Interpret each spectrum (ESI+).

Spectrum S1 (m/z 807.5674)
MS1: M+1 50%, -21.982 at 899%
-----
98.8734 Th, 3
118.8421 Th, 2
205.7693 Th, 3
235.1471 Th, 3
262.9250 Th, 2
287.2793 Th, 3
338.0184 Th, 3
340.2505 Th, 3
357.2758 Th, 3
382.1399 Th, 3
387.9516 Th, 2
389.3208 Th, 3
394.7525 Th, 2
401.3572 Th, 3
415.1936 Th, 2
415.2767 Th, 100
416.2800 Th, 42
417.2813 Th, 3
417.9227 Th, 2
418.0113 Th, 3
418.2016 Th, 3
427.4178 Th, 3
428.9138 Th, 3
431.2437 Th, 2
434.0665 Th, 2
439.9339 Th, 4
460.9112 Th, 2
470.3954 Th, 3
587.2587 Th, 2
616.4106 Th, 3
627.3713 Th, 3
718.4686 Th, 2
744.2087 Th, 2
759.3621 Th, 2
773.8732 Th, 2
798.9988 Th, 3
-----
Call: Tentative composition C48H80NaO8+. Estimated probability 0.52. RT = 19.4 min Energy setting: 15.
Fragment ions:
415.2767 C24H40NaO4+

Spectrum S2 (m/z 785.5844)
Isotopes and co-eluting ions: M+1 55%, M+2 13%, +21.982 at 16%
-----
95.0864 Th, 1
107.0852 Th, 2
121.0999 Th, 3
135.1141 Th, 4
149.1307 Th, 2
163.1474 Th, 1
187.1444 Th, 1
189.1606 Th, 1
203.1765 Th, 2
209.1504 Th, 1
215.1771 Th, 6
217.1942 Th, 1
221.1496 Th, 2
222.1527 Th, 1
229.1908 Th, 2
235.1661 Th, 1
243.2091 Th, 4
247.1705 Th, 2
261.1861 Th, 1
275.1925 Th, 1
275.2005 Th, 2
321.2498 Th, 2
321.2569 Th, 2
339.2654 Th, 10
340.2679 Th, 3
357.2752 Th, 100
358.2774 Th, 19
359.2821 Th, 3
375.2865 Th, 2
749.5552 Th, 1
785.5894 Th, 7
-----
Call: The ion is C48H81O8+. A better scan would help confirm this. Estimated probability 0.94. RT = 19.7 min Energy setting: 15.
Fragment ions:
785.5894 C48H81O8+ precursor
357.2752 C24H37O2+
339.2654 C24H35O+
215.1771 C16H23+
Possible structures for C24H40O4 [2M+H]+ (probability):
Deoxycholic acid, CC(CCC(=O)O)C1CCC2C3CCC4CC(O)CCC4(C)C3CC(O)C12C 0.30
something else 0.70

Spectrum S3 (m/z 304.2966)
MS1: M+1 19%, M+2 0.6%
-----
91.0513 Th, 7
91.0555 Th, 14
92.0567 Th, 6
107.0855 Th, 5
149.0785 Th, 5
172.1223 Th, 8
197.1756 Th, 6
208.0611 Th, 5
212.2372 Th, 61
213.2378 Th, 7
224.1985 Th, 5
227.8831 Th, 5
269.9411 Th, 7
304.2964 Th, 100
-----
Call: Tentative formulas, best first: C21H38N+, score 0.22. RT = 19.9 min Energy setting: 15.

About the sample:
Acquired on: Waters SYNAPT G2-S
